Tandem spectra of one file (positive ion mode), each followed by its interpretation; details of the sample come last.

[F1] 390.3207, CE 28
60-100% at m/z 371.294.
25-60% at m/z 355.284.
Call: Composition C21H44NO5+; not identified further. This ion alone may not settle the call. Some main peaks are unassigned, so the spectrum may be mixed.

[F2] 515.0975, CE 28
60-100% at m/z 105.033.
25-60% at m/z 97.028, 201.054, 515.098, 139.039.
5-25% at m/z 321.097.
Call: By mass alone: 139.039 C7H7O3+, 97.028 C5H5O2+. Formula candidates: C28H19O10+ 0.24; C23H24NaO10S+ 0.10; C29H23O5S2+ 0.10.

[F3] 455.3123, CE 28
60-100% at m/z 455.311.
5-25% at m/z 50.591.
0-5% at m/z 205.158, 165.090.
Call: Ion C27H44NaO4+, likely [M+Na]+ of C27H44O4; structure open. This ion alone may not settle the call.
Annotated peaks: 455.311: C27H44NaO4+ (precursor) | 205.158: C14H21O+ | 165.090: C10H13O2+

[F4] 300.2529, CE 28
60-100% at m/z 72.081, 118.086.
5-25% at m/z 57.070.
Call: Ion C17H34NO3+, likely [M+H]+ of C17H33NO3; structure open. Likely class: Carboxylic acids and derivatives.
Annotated peaks: 118.086: C5H12NO2+ | 72.081: C4H10N+ | 57.070: C4H9+
Candidates for C17H33NO3 [M+H]+, with the chance of each: 2-(dodecanoylamino)pentanoic acid, CCCCCCCCCCCC(=O)NC(CCC)C(=O)O (23%) | Val-C12:0, CCCCCCCCCCCC(=O)NC(C(=O)O)C(C)C (13%) | none of these (64%)

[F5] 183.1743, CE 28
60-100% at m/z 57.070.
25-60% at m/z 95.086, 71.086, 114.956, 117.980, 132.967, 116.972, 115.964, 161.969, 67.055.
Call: [M+H-H2O]+ of C12H24O2; a weak lead is Dodecanoic acid, CCCCCCCCCCCC(=O)O or something close to it.
Annotated peaks: 95.086: C7H11+ | 71.086: C5H11+ | 67.055: C5H7+ | 57.070: C4H9+
Candidates for C12H24O2 [M+H-H2O]+, with the chance of each: Dodecanoic acid, CCCCCCCCCCCC(=O)O (60%) | none of these (40%)

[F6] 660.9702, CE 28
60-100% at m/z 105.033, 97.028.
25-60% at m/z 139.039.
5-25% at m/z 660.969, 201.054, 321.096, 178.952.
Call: By mass alone: 139.039 C7H7O3+, 97.028 C5H5O2+.

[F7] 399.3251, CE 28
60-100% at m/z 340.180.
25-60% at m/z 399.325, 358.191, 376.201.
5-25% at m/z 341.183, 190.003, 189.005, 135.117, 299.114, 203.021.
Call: By mass alone: 135.117 C10H15+.

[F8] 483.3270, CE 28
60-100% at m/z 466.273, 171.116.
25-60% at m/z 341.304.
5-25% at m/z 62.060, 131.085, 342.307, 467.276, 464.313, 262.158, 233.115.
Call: By mass alone: 171.116 C13H15+, 131.085 C10H11+, 62.060 C2H8NO+.

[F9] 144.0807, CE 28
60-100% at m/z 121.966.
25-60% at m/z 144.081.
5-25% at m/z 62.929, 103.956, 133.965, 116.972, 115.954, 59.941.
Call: Likely inorganic or metal-containing ion.

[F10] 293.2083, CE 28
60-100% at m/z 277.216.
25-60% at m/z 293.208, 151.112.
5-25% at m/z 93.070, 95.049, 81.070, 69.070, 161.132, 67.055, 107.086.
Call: Ion formula probably C16H30NaO3+. This ion alone may not settle the call.
Annotated peaks: 293.208: C16H30NaO3+ (precursor) | 161.132: C12H17+ | 151.112: C10H15O+ | 107.086: C8H11+ | 95.049: C6H7O+ | 93.070: C7H9+ | 81.070: C6H9+ | 69.070: C5H9+ | 67.055: C5H7+

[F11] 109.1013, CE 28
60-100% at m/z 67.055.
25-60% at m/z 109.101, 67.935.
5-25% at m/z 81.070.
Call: Ion formula probably C8H13+.
Annotated peaks: 109.101: C8H13+ (precursor) | 81.070: C6H9+ | 67.055: C5H7+

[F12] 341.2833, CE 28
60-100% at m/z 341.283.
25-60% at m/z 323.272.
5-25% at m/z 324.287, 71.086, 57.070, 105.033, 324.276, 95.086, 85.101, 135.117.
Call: Ion formula probably C24H37O+.
Annotated peaks: 341.283: C24H37O+ (precursor) | 323.272: C24H35+ | 135.117: C10H15+ | 105.033: C7H5O+ | 95.086: C7H11+ | 85.101: C6H13+ | 71.086: C5H11+ | 57.070: C4H9+

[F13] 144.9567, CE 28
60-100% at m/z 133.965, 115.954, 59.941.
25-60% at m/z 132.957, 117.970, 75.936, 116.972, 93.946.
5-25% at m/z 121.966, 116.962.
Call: Likely inorganic or metal-containing ion.

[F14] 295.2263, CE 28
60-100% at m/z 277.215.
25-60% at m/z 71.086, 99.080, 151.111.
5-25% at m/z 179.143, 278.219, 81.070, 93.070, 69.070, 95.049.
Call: A weak lead: FA 18:3;O, C18H30O3, [M+H]+.
Annotated peaks: 277.215: C18H29O2+ | 179.143: C12H19O+ | 151.111: C10H15O+ | 99.080: C6H11O+ | 95.049: C6H7O+ | 93.070: C7H9+ | 81.070: C6H9+ | 71.086: C5H11+ | 69.070: C5H9+

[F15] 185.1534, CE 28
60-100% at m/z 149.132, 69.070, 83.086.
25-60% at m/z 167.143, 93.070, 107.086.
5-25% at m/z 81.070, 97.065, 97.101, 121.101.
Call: Likely delta-Undecalactone, CCCCCCC1CCCC(=O)O1 or a close isomer (C11H20O2, [M+H]+).
Annotated peaks: 167.143: C11H19O+ | 149.132: C11H17+ | 121.101: C9H13+ | 107.086: C8H11+ | 97.101: C7H13+ | 97.065: C6H9O+ | 93.070: C7H9+ | 83.086: C6H11+ | 81.070: C6H9+ | 69.070: C5H9+
Candidates, with the chance of each: delta-Undecalactone, CCCCCCC1CCCC(=O)O1 as [M+H]+ (31%) | 11-hydroxyundecanoic acid, O=C(O)CCCCCCCCCCO as [M+H-H2O]+ (6%) | CCCCCCC1(C)CCC(=O)O1 as [M+H]+ (4%) | none of these (59%)

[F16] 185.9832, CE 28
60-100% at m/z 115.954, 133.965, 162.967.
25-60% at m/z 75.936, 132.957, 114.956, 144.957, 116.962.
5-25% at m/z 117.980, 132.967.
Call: Likely inorganic or metal-containing ion.

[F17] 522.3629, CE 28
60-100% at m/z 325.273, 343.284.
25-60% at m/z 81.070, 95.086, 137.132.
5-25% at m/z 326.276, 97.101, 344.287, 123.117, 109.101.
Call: Formula candidates: C26H52NO9+ 0.85. Assuming C26H52NO9+: peaks explained: 343.284 C20H39O4+, 325.273 C20H37O3+, 137.132 C10H17+, 123.117 C9H15+, 109.101 C8H13+, 97.101 C7H13+, 95.086 C7H11+, 81.070 C6H9+.

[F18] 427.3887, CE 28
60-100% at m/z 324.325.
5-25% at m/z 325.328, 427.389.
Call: [M+H]+ of C25H50N2O3; a weak lead is carboxymethyl-dimethyl-[3-(octadecanoylamino)propyl]azanium, CCCCCCCCCCCCCCCCCC(=O)NCCC[N+](C)(C)CC(=O)[O-] or something close to it.
Annotated peaks: 427.389: C25H51N2O3+ (precursor) | 324.325: C21H42NO+
Candidates for C25H50N2O3 [M+H]+, with the chance of each: carboxymethyl-dimethyl-[3-(octadecanoylamino)propyl]azanium, CCCCCCCCCCCCCCCCCC(=O)NCCC[N+](C)(C)CC(=O)[O-] (60%) | CC(C)CCCCCCCCCCCCCCC(=O)NCCC[N+](C)(C)CC(=O)[O-] (4%) | none of these (36%)

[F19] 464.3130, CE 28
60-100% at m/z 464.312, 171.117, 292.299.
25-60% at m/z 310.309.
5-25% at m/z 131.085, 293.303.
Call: Probably LPE O-18:2, C23H46NO6P, as [M+H]+.
Annotated peaks: 464.312: C23H47NO6P+ (precursor) | 310.309: C20H40NO+ | 292.299: C20H38N+ | 171.117: C13H15+ | 131.085: C10H11+

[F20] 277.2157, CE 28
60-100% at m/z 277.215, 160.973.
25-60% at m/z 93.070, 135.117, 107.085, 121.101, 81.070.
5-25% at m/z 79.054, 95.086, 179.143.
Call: Composition C18H29O2+; not identified further.
Annotated peaks: 277.215: C18H29O2+ (precursor) | 179.143: C12H19O+ | 135.117: C10H15+ | 121.101: C9H13+ | 107.085: C8H11+ | 95.086: C7H11+ | 93.070: C7H9+ | 81.070: C6H9+ | 79.054: C6H7+

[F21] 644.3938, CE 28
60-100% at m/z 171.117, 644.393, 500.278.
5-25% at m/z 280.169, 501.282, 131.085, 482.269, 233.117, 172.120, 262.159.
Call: By mass alone: 171.117 C13H15+, 131.085 C10H11+.

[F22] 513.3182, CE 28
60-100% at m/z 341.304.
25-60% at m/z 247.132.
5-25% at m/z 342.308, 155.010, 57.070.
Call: Probably LPG 18:0, C24H49O9P, as [M+H]+.
Annotated peaks: 341.304: C21H41O3+ | 247.132: C15H19O3+ | 155.010: C3H8O5P+ | 57.070: C4H9+

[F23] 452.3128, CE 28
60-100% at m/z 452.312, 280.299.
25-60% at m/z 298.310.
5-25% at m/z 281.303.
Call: A weak lead: LPE O-17:1, C22H46NO6P, [M+H]+.
Annotated peaks: 452.312: C22H47NO6P+ (precursor) | 298.310: C19H40NO+ | 280.299: C19H38N+

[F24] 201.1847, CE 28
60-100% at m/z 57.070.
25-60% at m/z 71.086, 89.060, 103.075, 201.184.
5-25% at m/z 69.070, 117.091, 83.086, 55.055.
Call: [M+H]+ of C12H24O2; a weak lead is Dodecanoic acid, CCCCCCCCCCCC(=O)O or something close to it.
Annotated peaks: 201.184: C12H25O2+ (precursor) | 117.091: C6H13O2+ | 103.075: C5H11O2+ | 83.086: C6H11+ | 71.086: C5H11+ | 69.070: C5H9+ | 57.070: C4H9+ | 55.055: C4H7+
Candidates for C12H24O2 [M+H]+, with the chance of each: Dodecanoic acid, CCCCCCCCCCCC(=O)O (62%) | none of these (38%)

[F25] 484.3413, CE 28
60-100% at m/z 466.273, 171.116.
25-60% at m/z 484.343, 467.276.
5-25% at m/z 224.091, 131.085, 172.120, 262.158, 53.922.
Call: By mass alone: 171.116 C13H15+, 131.085 C10H11+.

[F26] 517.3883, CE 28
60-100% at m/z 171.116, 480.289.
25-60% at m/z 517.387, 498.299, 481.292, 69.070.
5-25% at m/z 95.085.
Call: By mass alone: 171.116 C13H15+, 95.085 C7H11+, 69.070 C5H9+.

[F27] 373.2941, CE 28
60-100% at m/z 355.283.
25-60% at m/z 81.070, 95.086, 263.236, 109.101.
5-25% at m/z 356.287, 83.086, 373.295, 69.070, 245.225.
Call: A weak lead: MG 18:1;O, C21H40O5, [M+H]+.
Annotated peaks: 373.295: C21H41O5+ (precursor) | 355.283: C21H39O4+ | 263.236: C18H31O+ | 245.225: C18H29+ | 109.101: C8H13+ | 95.086: C7H11+ | 83.086: C6H11+ | 81.070: C6H9+ | 69.070: C5H9+

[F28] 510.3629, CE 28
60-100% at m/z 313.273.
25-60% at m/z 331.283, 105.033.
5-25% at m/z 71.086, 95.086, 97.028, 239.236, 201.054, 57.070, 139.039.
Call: Ion formula probably C25H52NO9+.
Annotated peaks: 331.283: C19H39O4+ | 313.273: C19H37O3+ | 239.236: C16H31O+ | 201.054: C12H9O3+ | 139.039: C7H7O3+ | 105.033: C7H5O+ | 97.028: C5H5O2+ | 95.086: C7H11+ | 71.086: C5H11+ | 57.070: C4H9+

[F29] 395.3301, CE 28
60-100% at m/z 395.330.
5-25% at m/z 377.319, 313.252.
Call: Composition C28H43O+; not identified further. This ion alone may not settle the call.

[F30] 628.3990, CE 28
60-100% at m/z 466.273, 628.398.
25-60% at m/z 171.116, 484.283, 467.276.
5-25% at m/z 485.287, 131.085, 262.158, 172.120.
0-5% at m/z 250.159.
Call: By mass alone: 171.116 C13H15+, 131.085 C10H11+.
